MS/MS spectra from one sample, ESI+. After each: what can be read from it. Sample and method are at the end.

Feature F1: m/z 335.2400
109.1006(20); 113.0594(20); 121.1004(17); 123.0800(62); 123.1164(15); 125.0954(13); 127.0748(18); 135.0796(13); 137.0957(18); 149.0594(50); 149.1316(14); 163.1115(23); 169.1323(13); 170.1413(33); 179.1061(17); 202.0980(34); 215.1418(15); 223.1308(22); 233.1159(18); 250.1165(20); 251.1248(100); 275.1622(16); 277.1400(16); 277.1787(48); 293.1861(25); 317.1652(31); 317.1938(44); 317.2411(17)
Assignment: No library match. Formula: undetermined. Low-mass fragments fit 149.1316 C11H17+, 123.1164 C9H15+, 121.1004 C9H13+, 109.1006 C8H13+. Eluted at 6.7 min.

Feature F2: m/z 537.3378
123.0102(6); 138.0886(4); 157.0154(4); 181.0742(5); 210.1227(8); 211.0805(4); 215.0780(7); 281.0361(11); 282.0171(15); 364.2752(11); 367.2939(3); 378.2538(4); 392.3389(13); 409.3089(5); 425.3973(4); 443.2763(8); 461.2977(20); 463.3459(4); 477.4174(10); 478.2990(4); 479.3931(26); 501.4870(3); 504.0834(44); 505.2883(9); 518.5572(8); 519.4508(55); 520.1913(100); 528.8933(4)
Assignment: Likely siloxane background ion. A better scan would help confirm this. Eluted at 6.7 min.

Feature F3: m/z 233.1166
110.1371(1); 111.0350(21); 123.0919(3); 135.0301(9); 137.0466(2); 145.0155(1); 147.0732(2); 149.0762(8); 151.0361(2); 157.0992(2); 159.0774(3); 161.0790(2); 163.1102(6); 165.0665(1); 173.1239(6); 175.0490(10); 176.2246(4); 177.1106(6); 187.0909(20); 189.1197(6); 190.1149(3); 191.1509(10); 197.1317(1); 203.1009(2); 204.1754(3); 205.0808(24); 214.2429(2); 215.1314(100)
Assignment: Ion formula C14H17O3+; adduct and structure open. A better scan would help confirm this. Some main peaks are unassigned, so the spectrum may be mixed. Eluted at 7.0 min.

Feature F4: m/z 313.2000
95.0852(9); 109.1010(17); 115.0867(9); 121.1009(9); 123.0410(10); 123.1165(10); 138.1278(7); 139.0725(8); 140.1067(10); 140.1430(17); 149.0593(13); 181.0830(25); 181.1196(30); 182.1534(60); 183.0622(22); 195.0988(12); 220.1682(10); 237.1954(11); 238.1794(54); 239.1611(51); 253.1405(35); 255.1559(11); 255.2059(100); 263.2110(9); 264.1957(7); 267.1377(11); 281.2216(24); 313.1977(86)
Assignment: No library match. Formula: undetermined. Low-mass fragments fit 140.1430 C9H18N+, 138.1278 C9H16N+, 123.1165 C9H15+, 121.1009 C9H13+, 115.0867 C5H11N2O+, 109.1010 C8H13+, 95.0852 C7H11+. Eluted at 7.0 min.

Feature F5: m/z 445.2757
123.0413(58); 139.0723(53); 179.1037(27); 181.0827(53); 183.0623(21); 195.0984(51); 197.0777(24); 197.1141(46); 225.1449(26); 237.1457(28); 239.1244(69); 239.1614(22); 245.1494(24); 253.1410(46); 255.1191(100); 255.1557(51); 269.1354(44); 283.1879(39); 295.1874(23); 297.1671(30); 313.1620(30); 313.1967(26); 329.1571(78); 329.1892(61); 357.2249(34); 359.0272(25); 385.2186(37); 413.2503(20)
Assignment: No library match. Formula: undetermined. Precursor loses CH4O to 413.2503. Eluted at 6.7 min.

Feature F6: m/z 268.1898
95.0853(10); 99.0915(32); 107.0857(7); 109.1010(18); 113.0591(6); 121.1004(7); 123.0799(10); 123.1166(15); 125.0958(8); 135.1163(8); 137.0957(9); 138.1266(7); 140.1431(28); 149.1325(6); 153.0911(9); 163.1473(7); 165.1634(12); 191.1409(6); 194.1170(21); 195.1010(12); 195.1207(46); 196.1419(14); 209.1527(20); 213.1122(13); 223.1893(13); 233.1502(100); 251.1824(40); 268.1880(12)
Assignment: Ion formula C15H26NO3+; adduct and structure open. A better scan would help confirm this. Eluted at 7.0 min.

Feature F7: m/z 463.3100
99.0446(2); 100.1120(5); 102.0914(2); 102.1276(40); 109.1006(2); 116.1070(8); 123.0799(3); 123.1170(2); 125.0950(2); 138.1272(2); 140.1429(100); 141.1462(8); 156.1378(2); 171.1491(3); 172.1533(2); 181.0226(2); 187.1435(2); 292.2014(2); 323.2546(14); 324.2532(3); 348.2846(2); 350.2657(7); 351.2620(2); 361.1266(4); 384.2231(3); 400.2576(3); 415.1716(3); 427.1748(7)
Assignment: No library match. Formula: undetermined. Low-mass fragments fit 140.1429 C9H18N+, 116.1070 C6H14NO+, 102.1276 C6H16N+, 100.1120 C6H14N+. Eluted at 6.9 min.

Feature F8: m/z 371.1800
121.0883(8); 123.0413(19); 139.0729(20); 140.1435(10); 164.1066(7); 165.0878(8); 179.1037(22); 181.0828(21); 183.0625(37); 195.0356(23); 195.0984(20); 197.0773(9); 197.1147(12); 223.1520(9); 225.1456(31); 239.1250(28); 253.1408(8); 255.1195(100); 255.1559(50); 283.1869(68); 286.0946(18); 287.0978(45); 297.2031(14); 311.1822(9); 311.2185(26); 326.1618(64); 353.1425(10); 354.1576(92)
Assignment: Likely metal adduct ion. Eluted at 6.6 min.

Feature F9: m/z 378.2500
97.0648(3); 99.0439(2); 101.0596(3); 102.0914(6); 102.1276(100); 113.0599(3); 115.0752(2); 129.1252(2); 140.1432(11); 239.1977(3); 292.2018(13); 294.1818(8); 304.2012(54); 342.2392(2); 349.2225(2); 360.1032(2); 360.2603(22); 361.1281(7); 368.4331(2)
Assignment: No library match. Formula: undetermined. Low-mass fragments fit 140.1432 C9H18N+, 102.1276 C6H16N+, 102.0914 C5H12NO+. Eluted at 6.9 min.

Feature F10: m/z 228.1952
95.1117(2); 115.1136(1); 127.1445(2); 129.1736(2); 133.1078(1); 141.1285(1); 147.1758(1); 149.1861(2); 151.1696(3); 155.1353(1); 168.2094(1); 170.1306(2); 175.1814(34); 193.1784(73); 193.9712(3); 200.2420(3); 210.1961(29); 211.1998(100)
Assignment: Tentative composition C13H26NO2+. A better scan would help confirm this. Some main peaks are unassigned, so the spectrum may be mixed. Eluted at 6.7 min.

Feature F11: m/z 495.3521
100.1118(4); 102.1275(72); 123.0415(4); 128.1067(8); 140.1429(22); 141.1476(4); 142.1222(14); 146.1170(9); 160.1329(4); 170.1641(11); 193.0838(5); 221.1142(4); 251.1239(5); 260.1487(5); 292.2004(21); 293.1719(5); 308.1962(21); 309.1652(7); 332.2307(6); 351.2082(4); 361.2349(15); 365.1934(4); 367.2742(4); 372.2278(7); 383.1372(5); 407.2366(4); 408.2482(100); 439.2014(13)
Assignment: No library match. Formula candidates: C26H47N4O5+ (score 0.08, explains 86%). Low-mass fragments fit 170.1641 C9H20N3+, 140.1429 C9H18N+, 102.1275 C6H16N+. Eluted at 7.0 min.

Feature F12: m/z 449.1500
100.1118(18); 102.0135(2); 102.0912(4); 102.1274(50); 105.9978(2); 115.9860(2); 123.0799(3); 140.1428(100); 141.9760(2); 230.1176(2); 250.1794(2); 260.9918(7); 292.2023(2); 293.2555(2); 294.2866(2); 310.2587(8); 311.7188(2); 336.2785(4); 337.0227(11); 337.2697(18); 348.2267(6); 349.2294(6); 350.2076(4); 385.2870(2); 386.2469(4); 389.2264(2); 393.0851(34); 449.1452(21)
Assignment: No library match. Formula: undetermined. Low-mass fragments fit 140.1428 C9H18N+, 102.1274 C6H16N+, 100.1118 C6H14N+. Eluted at 6.8 min.

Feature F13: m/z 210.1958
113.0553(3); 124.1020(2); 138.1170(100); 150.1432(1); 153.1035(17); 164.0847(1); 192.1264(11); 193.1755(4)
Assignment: Ion formula C12H24N3+; adduct and structure open. A better scan would help confirm this. Some main peaks are unassigned, so the spectrum may be mixed. Eluted at 6.8 min.

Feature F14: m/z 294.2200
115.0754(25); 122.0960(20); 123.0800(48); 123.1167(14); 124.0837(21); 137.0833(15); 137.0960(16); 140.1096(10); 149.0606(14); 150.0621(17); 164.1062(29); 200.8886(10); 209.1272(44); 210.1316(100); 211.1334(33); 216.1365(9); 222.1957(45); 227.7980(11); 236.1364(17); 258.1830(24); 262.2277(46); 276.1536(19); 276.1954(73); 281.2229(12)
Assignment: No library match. Formula: undetermined. Low-mass fragments fit 123.1167 C9H15+, 122.0960 C8H12N+. Eluted at 6.7 min.

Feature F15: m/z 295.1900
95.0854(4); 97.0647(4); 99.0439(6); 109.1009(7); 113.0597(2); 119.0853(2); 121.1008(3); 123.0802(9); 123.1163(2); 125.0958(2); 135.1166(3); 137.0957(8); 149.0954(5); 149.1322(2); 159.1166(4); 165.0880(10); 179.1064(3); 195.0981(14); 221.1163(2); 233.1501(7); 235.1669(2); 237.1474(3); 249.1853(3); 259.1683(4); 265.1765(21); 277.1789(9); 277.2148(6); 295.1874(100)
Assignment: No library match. Formula: undetermined. Precursor loses H2O to 277.1789, CH2O2 to 249.1853, C6H10O4 to 149.1322. Low-mass fragments fit 159.1166 C12H15+, 149.1322 C11H17+, 135.1166 C10H15+, 123.1163 C9H15+, 121.1008 C9H13+, 119.0853 C9H11+, 113.0597 C6H9O2+, 109.1009 C8H13+, 95.0854 C7H11+. Eluted at 6.5 min.

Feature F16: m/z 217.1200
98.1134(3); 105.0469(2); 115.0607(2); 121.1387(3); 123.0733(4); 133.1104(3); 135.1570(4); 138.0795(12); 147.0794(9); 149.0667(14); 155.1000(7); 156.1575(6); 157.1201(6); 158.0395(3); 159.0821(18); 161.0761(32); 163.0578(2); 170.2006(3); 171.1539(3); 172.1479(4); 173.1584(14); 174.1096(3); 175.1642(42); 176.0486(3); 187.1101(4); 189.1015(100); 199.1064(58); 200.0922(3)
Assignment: Tentative composition C14H17O2+. A better scan would help confirm this. Some main peaks are unassigned, so the spectrum may be mixed. Eluted at 6.8 min.

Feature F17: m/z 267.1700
95.0853(1); 109.0646(3) (C7H9O+); 109.1010(2); 113.0596(2); 121.1009(3) (C9H13+); 123.0802(5) (C8H11O+); 123.1165(17) (C9H15+); 125.0955(1); 135.0798(1); 137.0957(2); 138.1273(5) (C9H16N+); 139.0748(1); 139.1113(2) (C9H15O+); 140.1066(1); 156.1377(1); 161.1321(1); 163.1112(1); 169.0854(7) (C9H13O3+ (C5H10N2 lost)); 178.0858(50) (C10H12NO2+ (C4H11NO lost)); 185.1315(1); 193.1221(1); 207.1370(1); 209.1163(1); 221.1898(1); 234.1481(2); 249.1469(2); 249.1839(3); 267.1704(100) (C14H23N2O3+ precursor)
Assignment: C14H23N2O3+; most likely C14H22N2O3 as [M+H]+. No structure assigned. Eluted at 6.6 min.
Chance of each structure for C14H22N2O3 [M+H]+: CC1(C)CC(NC(=O)c2ccco2)CC(C)(C)N1O, p=0.22; CC1(C)CC(N2CC(=O)C=CC2=O)CC(C)(C)N1O, p=0.07; something else, p=0.71

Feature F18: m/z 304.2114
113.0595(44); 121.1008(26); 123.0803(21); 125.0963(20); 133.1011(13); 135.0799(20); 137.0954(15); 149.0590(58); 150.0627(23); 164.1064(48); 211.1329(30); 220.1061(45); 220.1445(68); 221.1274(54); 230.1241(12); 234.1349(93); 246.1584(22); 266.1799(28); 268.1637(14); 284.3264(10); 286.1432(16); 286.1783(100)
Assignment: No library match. Formula: undetermined. Low-mass fragments fit 125.0963 C8H13O+. Eluted at 6.9 min.

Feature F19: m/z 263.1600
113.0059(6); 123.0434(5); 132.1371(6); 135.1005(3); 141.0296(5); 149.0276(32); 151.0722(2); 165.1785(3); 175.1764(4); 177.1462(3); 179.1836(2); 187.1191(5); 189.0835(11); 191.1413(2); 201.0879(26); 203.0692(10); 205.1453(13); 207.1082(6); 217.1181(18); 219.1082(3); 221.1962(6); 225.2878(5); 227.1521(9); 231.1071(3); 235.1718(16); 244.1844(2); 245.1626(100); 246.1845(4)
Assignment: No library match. Formula: undetermined. Precursor loses C2H6O to 217.1181. Low-mass fragments fit 132.1371 C7H18NO+. Eluted at 6.8 min.

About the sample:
Species: Homo sapiens
Mass spectrometer: LTQ Orbitrap Velos
Study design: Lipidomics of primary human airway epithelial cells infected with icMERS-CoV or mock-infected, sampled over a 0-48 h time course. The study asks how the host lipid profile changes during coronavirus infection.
Treatment: mock infection
Material: primary human airway epithelial cells
Method: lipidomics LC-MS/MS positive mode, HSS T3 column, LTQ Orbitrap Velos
Time: 0 h
Data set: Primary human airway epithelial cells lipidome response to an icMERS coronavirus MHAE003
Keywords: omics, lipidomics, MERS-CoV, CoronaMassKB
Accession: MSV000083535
